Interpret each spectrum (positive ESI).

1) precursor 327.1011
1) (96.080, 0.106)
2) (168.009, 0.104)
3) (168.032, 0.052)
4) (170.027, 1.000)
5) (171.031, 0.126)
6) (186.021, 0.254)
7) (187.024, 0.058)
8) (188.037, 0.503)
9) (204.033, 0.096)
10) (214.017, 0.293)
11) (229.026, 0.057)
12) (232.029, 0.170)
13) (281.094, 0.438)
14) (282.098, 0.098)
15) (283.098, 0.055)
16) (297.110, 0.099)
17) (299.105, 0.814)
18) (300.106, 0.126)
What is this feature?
Ranked ion formulas (unconfirmed): C14H19N2O5S+, score 0.76. Top candidate: [M+H]+ of C14H18N2O5S. Losses from the precursor: CO to 299.105, CH2O2 to 281.094. RT 66 s.

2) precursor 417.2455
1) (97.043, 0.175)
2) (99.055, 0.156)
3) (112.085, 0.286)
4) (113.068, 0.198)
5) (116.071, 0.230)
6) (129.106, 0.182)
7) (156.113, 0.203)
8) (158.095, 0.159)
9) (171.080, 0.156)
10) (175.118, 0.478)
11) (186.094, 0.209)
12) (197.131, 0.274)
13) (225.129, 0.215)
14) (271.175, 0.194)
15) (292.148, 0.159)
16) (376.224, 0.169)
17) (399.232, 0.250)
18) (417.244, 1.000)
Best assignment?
Likely formula C17H32N6O6 ([M+H]+, ion C17H33N6O6+). Class: Polypeptides. This scan alone may not settle the call. RT 47 s.

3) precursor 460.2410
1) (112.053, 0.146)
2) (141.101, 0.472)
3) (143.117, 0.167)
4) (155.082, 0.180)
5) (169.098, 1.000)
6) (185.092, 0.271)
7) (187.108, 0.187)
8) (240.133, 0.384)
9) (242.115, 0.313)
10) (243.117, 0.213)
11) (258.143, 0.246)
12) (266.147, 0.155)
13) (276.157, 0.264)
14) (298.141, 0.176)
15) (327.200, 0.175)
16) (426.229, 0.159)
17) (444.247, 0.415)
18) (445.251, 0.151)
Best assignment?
No annotation. RT 56 s.

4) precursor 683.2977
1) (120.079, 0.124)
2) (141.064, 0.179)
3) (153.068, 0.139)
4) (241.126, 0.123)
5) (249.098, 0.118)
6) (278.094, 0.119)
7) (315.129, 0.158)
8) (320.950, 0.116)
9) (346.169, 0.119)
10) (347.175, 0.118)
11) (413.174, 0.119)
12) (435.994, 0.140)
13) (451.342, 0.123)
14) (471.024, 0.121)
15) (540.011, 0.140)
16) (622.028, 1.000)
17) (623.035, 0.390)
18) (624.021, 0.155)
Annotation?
Unassigned. RT 118 s.

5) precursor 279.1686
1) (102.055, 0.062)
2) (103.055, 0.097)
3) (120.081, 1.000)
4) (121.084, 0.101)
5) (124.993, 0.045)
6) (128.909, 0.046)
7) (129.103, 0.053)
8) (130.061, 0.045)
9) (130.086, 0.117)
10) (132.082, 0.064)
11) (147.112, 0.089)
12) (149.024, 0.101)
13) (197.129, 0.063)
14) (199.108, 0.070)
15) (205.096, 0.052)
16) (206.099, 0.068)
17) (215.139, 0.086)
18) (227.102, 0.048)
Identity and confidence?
Likely formula C15H22N2O3 ([M+H]+, ion C15H23N2O3+). Class: Carboxylic acids and derivatives. RT 36 s.

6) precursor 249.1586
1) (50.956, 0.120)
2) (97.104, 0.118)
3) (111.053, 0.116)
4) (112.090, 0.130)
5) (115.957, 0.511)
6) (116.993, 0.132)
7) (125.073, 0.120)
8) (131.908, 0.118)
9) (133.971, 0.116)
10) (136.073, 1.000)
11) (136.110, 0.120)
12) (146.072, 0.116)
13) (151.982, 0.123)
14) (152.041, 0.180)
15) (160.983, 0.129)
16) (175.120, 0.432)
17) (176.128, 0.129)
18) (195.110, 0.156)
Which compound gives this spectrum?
Unassigned. RT 76 s.

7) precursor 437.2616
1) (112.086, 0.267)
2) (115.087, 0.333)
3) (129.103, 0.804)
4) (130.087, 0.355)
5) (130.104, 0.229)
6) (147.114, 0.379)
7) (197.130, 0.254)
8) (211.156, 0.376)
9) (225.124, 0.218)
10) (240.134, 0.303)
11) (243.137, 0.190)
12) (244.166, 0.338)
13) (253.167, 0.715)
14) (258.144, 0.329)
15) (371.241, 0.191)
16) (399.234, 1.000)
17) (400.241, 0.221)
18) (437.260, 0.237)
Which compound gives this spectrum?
Fragments with one fitting formula: 115.087 C5H11N2O+. RT 135 s.

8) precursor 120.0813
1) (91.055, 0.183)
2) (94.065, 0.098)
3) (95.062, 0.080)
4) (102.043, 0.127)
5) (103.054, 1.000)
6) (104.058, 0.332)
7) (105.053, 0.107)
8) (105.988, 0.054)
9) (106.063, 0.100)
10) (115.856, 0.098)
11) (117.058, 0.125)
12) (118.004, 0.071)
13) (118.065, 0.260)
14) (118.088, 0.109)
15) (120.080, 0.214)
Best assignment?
Best ion formula, uncertain: C8H10N+. This scan alone may not settle the call. RT 34 s.

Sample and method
Organism or sample type: Homo sapiens
Acquired on: maXis
This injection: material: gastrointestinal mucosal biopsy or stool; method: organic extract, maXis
Title: Human dataset
Accession: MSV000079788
